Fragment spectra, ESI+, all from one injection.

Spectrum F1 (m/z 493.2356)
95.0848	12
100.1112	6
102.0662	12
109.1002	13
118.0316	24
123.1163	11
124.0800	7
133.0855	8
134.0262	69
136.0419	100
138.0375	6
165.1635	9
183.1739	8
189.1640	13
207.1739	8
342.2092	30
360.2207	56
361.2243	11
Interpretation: Fragments with one fitting formula: 165.1635 C12H21+, 100.1112 C6H14N+. No confident formula. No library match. RT 8.1 min.

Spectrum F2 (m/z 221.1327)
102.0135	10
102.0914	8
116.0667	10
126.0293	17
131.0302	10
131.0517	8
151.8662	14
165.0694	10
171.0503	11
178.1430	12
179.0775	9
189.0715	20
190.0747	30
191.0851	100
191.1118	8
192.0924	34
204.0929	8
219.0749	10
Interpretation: Mass differences fit C4H8 to 165.0694. Formula candidates: C17H17+ (score 0.52, explains 36%). If C17H17+: assigned ions: 191.0851 C15H11+, 165.0694 C13H9+. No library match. RT 11.1 min.

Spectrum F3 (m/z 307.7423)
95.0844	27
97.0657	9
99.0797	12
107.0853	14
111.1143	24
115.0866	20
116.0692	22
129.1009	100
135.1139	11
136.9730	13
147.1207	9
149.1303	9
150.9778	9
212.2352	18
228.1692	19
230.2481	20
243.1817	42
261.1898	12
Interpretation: No confident formula. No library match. RT 8.4 min.

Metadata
Species: Photorhabdus or Xenorhabdus
MS platform: impact
Preparation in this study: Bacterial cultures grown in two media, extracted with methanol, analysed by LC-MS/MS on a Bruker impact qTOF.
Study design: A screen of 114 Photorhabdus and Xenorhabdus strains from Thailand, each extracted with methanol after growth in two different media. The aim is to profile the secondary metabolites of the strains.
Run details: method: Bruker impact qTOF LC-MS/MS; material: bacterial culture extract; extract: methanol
Dataset: PhotoXeno Thai screen
